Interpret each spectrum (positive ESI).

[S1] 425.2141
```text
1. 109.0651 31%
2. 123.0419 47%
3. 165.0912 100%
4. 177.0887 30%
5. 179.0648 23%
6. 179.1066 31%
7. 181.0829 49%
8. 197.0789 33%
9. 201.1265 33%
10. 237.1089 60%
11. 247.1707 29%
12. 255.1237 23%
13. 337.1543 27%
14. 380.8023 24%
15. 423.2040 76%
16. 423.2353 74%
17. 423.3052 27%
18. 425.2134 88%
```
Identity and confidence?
Best ion formula, uncertain: C20H34NaO8+. The call may need more than this one scan. Observed at 12.6 min.

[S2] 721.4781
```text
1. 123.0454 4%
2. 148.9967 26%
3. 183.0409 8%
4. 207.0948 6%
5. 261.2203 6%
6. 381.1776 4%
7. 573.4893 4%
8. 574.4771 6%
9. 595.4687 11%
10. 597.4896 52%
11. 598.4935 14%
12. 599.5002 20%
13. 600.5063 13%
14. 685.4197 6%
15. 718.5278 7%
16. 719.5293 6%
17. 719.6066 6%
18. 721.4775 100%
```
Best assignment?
Best ion formula, uncertain: C39H71NaO8P+. Observed at 12.6 min.

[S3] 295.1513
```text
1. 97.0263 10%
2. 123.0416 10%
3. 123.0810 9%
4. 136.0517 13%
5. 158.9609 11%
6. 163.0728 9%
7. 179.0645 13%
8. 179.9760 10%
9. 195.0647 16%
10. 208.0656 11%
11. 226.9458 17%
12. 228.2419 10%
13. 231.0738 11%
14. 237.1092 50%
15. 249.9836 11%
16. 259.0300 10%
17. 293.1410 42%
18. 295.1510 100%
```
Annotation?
Best ion formula, uncertain: C14H24NaO5+. A better scan would help confirm this. Observed at 12.7 min.

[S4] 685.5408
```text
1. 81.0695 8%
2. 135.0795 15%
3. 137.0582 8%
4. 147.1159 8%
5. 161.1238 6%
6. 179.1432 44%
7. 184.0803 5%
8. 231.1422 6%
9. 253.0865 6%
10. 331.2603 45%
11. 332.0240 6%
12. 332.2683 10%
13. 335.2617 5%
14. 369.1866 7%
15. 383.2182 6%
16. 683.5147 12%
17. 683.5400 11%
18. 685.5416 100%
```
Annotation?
Best ion formula, uncertain: C43H73O6+. A better scan would help confirm this. Observed at 12.7 min.

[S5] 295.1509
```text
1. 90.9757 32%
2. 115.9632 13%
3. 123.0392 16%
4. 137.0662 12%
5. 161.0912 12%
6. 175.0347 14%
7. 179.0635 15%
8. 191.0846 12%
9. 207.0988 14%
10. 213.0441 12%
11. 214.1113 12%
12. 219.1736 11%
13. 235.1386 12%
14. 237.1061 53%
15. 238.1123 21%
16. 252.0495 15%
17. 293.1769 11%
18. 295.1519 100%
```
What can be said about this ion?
Best ion formula, uncertain: C14H24NaO5+. A better scan would help confirm this. Much of the strong signal is not assigned to this ion. Observed at 12.7 min.

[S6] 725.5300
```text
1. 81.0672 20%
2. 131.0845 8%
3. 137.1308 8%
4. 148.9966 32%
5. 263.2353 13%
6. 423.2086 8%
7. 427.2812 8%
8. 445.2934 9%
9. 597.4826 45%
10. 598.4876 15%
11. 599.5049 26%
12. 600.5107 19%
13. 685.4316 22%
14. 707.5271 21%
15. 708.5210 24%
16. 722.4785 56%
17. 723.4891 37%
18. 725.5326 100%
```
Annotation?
Fragments with one fitting formula: 131.0845 C10H11+. Observed at 12.7 min.

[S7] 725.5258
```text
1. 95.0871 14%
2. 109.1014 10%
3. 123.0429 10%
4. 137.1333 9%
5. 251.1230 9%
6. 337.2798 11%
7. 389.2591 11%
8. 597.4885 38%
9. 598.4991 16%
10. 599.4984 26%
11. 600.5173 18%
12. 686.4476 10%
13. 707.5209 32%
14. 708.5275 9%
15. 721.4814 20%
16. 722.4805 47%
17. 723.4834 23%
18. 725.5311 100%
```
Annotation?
Fragments with one fitting formula: 109.1014 C8H13+. Observed at 12.8 min.

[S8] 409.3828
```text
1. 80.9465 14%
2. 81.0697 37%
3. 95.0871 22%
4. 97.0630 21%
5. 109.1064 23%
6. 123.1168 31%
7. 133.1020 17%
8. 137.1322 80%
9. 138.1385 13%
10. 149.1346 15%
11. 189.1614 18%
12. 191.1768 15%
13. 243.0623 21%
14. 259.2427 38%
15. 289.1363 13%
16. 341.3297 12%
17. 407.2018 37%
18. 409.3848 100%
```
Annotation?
Fragments with one fitting formula: 137.1322 C10H17+, 123.1168 C9H15+, 81.0697 C6H9+. Observed at 12.8 min.

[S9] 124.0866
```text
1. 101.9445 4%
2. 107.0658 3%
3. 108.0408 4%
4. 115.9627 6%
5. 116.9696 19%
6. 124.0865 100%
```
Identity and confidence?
Best ion formula, uncertain: C6H10N3+. Observed at 12.8 min.

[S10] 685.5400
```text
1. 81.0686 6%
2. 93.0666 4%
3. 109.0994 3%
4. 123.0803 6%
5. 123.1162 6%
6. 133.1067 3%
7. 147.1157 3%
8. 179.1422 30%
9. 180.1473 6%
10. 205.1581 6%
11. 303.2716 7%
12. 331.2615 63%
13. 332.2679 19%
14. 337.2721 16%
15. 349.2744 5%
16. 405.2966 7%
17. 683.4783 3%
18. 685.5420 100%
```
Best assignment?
Fragments with one fitting formula: 147.1157 C11H15+, 123.1162 C9H15+, 123.0803 C8H11O+. Observed at 12.8 min.

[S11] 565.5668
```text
1. 276.2689 5%
2. 281.2939 14% "C18H37N2+"
3. 282.2786 67% "C18H36NO+"
4. 283.2837 10%
5. 299.3061 15%
6. 300.3055 3%
7. 309.3239 16% "C20H41N2+"
8. 310.3100 62% "C20H40NO+"
9. 311.3133 17%
10. 327.3376 16%
11. 328.3398 4%
12. 548.4980 6%
13. 565.5666 100% "C36H73N2O2+ (precursor)"
```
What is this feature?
Ion C36H73N2O2+, likely [M+H]+ of C36H72N2O2; structure open. A better scan would help confirm this. Observed at 12.8 min.
Structure candidates for C36H72N2O2 [M+H]+, most likely first: 15% N-[2-(hexadecanoylamino)ethyl]octadecanamide, CCCCCCCCCCCCCCCCCC(=O)NCCNC(=O)CCCCCCCCCCCCCCC; 8% N-[4-(hexadecanoylamino)butyl]hexadecanamide, CCCCCCCCCCCCCCCC(=O)NCCCCNC(=O)CCCCCCCCCCCCCCC; 77% none of these

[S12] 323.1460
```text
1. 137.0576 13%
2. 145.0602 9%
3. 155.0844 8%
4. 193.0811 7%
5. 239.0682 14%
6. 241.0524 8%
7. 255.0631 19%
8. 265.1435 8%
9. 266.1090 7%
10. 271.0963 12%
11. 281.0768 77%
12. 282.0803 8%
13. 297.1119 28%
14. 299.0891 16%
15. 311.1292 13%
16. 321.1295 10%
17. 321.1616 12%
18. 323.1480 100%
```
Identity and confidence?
Fragments with one fitting formula: 155.0844 C12H11+, 145.0602 C5H9N2O3+. Observed at 12.8 min.

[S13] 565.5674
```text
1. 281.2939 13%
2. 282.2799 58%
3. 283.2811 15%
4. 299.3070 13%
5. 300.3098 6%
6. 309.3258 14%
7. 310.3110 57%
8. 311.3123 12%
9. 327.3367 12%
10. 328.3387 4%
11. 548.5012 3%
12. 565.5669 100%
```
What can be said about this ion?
Best ion formula, uncertain: C36H73N2O2+. A better scan would help confirm this. Observed at 12.8 min.

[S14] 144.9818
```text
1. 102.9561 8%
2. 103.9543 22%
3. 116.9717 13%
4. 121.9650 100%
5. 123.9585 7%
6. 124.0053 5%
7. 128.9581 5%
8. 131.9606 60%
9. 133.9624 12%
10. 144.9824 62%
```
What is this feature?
Likely inorganic or metal-containing ion. Observed at 12.9 min.

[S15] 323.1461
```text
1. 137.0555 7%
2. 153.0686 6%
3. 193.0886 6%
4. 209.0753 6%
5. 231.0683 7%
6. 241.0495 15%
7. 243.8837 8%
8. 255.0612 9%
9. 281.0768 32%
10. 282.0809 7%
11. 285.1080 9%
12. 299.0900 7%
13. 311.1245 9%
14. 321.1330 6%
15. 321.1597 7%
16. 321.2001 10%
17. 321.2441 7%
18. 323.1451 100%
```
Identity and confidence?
Best ion formula, uncertain: C15H24NaO6+. The call may need more than this one scan. Observed at 12.9 min.

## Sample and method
Source: Citrus sinensis
MS platform: maXis 4G
Preparation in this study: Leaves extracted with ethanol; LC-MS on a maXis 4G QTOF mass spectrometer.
Material: leaf
Method: maXis 4G LC-MS
Extract: ethanol
Title: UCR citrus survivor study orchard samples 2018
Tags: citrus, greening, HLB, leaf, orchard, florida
